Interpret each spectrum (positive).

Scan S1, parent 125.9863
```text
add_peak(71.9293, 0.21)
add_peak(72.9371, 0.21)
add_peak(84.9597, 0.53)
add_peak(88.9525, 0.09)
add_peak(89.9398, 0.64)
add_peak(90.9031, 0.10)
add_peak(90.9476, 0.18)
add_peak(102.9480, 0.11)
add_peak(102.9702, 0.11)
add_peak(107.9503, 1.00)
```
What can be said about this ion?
Likely inorganic or metal-containing ion. (p = 0.80). RT = 0.5 min

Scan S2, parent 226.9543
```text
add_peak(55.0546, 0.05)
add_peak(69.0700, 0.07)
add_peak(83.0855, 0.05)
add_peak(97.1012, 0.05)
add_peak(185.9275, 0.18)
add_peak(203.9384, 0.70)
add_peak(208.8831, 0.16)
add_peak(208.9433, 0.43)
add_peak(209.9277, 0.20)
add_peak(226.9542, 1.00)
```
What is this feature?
Likely inorganic or metal-containing ion. (p = 0.80). RT = 0.7 min

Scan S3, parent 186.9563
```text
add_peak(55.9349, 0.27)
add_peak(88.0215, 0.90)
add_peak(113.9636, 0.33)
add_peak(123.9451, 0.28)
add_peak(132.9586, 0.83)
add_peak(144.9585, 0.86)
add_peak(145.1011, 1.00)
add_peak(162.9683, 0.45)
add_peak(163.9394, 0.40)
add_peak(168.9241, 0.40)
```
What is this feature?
Likely inorganic or metal-containing ion. (p = 0.65). RT = 0.8 min

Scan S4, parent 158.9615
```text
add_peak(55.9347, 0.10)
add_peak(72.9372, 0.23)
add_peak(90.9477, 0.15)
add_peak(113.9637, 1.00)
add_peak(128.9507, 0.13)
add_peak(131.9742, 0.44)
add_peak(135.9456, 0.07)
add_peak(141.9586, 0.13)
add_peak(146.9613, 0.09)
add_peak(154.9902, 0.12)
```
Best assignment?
Likely inorganic or metal-containing ion. (p = 0.80). RT = 0.7 min

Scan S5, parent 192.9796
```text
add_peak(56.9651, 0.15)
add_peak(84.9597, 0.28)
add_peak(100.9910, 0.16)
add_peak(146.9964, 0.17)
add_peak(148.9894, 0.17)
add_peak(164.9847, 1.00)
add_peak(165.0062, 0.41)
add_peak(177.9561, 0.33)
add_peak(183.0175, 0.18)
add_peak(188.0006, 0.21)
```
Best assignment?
Likely inorganic or metal-containing ion. This scan alone may not settle the call. (p = 0.78). RT = 0.8 min

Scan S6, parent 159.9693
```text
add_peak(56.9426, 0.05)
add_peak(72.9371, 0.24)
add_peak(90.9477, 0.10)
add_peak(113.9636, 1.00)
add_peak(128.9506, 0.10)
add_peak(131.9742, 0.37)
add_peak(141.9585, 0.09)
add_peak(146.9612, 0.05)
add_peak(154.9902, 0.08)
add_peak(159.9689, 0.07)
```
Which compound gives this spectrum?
Likely inorganic or metal-containing ion. (p = 0.80). RT = 0.8 min

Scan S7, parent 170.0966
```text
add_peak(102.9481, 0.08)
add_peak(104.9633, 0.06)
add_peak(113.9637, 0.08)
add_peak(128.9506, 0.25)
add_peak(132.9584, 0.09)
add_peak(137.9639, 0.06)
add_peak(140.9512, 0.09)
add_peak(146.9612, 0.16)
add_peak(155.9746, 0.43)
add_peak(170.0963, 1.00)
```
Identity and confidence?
Ion formula probably C12H12N+. This scan alone may not settle the call. RT = 0.8 min

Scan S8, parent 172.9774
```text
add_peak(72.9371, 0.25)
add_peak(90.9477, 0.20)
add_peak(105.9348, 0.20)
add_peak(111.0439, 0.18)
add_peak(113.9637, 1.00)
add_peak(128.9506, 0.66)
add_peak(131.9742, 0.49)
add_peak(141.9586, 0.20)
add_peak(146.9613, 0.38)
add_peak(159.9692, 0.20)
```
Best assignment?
Likely inorganic or metal-containing ion. (p = 0.80). RT = 0.8 min

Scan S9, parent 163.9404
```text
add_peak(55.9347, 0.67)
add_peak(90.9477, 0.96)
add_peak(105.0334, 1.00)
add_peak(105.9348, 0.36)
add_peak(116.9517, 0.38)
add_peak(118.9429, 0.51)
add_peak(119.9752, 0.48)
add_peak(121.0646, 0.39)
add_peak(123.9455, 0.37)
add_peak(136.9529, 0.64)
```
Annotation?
Likely inorganic or metal-containing ion. (p = 0.80). RT = 0.8 min

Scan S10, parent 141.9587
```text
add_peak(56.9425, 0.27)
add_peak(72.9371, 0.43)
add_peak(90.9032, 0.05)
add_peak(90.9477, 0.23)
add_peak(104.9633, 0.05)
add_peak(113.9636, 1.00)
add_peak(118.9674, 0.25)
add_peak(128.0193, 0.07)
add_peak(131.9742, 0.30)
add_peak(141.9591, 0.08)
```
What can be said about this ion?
Likely inorganic or metal-containing ion. (p = 0.80). RT = 0.9 min

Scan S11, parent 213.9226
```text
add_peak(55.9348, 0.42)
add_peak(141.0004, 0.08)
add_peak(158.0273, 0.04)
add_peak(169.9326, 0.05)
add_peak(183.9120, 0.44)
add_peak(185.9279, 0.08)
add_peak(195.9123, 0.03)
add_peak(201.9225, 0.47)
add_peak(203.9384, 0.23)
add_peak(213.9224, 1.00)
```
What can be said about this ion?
Likely inorganic or metal-containing ion. (p = 0.80). RT = 0.6 min

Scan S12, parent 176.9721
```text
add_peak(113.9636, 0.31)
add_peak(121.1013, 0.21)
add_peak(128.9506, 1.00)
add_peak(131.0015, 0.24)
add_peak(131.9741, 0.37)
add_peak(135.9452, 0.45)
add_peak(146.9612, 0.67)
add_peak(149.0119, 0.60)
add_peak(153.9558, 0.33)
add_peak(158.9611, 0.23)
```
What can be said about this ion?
Likely inorganic or metal-containing ion. (p = 0.80). RT = 0.8 min

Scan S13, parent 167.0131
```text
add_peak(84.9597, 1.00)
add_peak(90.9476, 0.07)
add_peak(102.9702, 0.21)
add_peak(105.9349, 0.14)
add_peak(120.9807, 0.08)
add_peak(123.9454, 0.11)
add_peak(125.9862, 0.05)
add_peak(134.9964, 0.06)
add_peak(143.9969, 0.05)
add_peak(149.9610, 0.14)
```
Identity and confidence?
Likely inorganic or metal-containing ion. (p = 0.65). RT = 0.8 min

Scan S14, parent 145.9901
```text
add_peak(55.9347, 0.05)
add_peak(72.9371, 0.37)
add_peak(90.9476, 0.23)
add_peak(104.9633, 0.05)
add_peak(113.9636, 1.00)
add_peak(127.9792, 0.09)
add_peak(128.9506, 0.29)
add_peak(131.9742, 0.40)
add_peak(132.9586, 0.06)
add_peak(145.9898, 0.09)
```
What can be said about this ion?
Likely inorganic or metal-containing ion. (p = 0.80). RT = 0.8 min

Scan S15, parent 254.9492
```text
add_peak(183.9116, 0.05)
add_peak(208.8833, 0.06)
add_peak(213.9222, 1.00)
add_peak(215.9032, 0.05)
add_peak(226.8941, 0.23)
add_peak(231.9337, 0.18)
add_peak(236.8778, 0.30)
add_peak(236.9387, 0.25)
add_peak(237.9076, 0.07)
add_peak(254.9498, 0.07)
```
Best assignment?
Likely inorganic or metal-containing ion. (p = 0.65). RT = 0.7 min

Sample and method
Acquired on: Q Exactive
Run type: blank
Method: LC-MS/MS, Q Exactive, DDA
Project: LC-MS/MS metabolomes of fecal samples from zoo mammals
Tags: Feces
